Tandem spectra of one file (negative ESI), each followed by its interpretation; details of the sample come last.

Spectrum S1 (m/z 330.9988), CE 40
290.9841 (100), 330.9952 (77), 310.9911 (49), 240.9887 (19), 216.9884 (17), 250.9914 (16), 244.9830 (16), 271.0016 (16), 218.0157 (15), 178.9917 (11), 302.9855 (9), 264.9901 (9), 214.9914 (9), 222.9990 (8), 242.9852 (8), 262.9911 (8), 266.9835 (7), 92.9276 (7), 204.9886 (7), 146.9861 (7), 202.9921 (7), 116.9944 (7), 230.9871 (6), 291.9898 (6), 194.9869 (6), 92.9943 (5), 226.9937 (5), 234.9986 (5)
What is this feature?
Likely metal adduct ion. The spectrum may be mixed. Eluted at 388 s.

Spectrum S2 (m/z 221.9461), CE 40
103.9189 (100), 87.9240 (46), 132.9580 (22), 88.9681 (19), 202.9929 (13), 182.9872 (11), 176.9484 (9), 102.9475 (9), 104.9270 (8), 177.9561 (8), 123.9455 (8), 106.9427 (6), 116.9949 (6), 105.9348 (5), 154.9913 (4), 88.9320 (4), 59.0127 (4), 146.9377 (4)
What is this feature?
Likely inorganic or metal-containing ion. Eluted at 388 s.

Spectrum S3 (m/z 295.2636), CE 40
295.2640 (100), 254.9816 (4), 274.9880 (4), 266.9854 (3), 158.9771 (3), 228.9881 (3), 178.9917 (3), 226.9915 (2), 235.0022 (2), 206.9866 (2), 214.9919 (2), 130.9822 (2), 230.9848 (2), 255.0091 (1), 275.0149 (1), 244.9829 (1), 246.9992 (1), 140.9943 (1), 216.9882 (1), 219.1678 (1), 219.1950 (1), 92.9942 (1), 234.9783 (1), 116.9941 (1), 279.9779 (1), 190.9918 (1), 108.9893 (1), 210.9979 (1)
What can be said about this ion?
Ion C19H35O2-, likely [M-H]- of C19H36O2; structure open. Eluted at 389 s.

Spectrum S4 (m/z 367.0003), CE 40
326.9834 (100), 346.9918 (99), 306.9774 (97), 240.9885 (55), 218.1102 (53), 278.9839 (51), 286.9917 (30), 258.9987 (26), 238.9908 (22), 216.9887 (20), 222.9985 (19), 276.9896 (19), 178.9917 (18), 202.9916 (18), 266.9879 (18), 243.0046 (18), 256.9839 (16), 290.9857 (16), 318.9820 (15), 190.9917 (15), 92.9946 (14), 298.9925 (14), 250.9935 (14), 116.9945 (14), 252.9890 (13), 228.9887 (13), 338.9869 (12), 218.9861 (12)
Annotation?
Neutral losses: HF to 346.9918, C2H4O2 to 306.9774. Formula: undetermined. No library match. The spectrum may be mixed. Eluted at 389 s.

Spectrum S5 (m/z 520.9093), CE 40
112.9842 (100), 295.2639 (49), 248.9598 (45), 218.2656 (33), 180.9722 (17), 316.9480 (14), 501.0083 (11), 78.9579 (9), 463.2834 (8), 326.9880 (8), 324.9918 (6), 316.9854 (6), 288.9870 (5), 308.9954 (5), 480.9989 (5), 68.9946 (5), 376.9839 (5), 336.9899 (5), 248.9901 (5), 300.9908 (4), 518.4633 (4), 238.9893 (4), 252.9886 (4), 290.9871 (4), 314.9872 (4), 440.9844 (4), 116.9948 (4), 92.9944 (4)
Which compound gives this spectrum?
Likely inorganic or metal-containing ion. A better scan would help confirm this. The spectrum may be mixed. Eluted at 389 s.

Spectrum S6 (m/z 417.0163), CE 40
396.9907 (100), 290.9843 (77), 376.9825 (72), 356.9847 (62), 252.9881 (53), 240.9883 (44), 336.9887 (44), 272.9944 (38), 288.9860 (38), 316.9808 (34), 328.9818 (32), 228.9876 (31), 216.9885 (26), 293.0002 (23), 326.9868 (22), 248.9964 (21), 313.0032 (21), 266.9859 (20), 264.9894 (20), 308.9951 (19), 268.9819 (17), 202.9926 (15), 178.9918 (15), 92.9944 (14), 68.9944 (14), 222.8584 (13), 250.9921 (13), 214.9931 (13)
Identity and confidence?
Tentative formulas, best first: C13H13N4O8S2- (100% of fragment height). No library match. The spectrum may be mixed. Eluted at 389 s.

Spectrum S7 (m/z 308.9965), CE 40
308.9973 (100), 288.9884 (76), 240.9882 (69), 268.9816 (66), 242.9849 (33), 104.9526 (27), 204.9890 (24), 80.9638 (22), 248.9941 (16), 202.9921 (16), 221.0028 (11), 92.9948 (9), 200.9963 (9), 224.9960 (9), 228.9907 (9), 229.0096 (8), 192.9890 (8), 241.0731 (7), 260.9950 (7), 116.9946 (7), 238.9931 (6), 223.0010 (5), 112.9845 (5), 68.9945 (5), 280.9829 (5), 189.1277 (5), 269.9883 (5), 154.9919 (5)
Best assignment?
Neutral losses: HF to 288.9884. Peaks explained: 260.9950 C11H2F5O2-, 238.9931 C9HF6O-, 116.9946 C5F3-, 92.9948 C3F3-. Best ion formula, uncertain: C12H3F6O3-. Some main peaks are unassigned, so the spectrum may be mixed. The spectrum may be mixed. Eluted at 390 s.

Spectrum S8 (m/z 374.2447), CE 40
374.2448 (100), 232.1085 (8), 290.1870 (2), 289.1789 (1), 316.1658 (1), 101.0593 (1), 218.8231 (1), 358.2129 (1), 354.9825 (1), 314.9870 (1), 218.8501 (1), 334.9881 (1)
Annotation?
Fragments: 289.1789 C18H25O3-, 232.1085 C12H14N3O2-. [M-H]- of C21H33N3O3; best candidate, uncertain: CC(C)(C)C(=O)Nc1cc(NC(=O)C(C)(C)C)cc(NC(=O)C(C)(C)C)c1. Likely class: Benzene and substituted derivatives. Eluted at 390 s.
Ranked candidates for C21H33N3O3 [M-H]-: CC(C)(C)C(=O)Nc1cc(NC(=O)C(C)(C)C)cc(NC(=O)C(C)(C)C)c1 (0.64); CC(C)(C)C(=O)Nc1ccc(NC(=O)C(C)(C)C)c(NC(=O)C(C)(C)C)c1 (0.03); none of these (0.33)

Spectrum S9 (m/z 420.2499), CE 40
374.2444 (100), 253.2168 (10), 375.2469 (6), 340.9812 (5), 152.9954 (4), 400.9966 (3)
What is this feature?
Neutral losses: CH2O2 to 374.2444. Best ion formula, uncertain: C22H34N3O5-. Likely class: Benzene and substituted derivatives. This ion alone may not settle the call. Eluted at 390 s.

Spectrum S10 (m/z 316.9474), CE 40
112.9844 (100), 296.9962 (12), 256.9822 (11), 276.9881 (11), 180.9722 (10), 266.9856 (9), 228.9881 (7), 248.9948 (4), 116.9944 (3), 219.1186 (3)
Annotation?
Likely salt cluster ion: C5HO6F6Na2-. Eluted at 390 s.

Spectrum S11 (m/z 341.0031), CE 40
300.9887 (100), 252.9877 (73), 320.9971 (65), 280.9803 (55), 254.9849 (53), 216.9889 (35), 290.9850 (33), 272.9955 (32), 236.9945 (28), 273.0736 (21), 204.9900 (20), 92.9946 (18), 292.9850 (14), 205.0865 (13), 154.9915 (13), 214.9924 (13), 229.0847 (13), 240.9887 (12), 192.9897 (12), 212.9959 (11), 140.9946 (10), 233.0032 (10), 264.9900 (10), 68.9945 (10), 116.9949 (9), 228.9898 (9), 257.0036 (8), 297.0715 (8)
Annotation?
Neutral losses: HF to 320.9971, C2H4O2 to 280.9803. Formula: undetermined. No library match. The spectrum may be mixed. Eluted at 392 s.

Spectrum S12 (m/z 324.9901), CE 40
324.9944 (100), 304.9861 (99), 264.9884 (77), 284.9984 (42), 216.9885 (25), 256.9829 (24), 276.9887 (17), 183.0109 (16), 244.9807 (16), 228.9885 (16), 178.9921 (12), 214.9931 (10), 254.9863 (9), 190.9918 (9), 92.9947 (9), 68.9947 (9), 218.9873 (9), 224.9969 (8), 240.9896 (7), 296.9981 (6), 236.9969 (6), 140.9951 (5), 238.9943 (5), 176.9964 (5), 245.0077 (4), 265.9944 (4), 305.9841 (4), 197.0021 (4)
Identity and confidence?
Likely metal adduct ion. The spectrum may be mixed. Eluted at 393 s.

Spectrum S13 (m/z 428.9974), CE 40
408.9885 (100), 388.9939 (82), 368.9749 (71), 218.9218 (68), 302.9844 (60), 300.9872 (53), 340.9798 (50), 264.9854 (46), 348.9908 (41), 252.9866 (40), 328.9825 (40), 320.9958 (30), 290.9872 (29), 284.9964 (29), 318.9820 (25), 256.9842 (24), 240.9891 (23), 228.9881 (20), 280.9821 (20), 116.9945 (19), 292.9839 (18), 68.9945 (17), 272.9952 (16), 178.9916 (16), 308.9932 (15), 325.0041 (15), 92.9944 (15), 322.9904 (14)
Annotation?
Neutral losses: HF to 408.9885, C2H4O2 to 368.9749. Formula: undetermined. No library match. The spectrum may be mixed. Eluted at 393 s.

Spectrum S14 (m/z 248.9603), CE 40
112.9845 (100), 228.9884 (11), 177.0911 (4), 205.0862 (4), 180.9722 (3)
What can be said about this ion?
Likely salt cluster ion: C4O4F6Na-. Eluted at 393 s.

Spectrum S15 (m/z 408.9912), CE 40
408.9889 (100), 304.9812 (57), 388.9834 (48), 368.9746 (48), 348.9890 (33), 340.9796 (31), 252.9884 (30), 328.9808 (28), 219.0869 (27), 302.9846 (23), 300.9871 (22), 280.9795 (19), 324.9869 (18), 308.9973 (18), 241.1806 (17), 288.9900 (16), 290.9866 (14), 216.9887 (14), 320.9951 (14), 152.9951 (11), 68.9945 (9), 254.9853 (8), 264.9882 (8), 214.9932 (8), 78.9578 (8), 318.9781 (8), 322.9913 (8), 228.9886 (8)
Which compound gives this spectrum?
Neutral losses: HF to 388.9834. Formula: undetermined. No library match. The spectrum may be mixed. Eluted at 394 s.

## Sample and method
Sample origin: Edwardsiella tarda
Mass spectrometer: Agilent 6470A
Preparation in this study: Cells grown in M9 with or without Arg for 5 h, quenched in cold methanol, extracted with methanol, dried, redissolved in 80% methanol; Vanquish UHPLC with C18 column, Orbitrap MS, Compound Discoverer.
Treatment: control (no arginine)
Strain: ATCC 15947
Material: Bacterial cells
Medium: M9 minimal medium
Time: 5 h
Title: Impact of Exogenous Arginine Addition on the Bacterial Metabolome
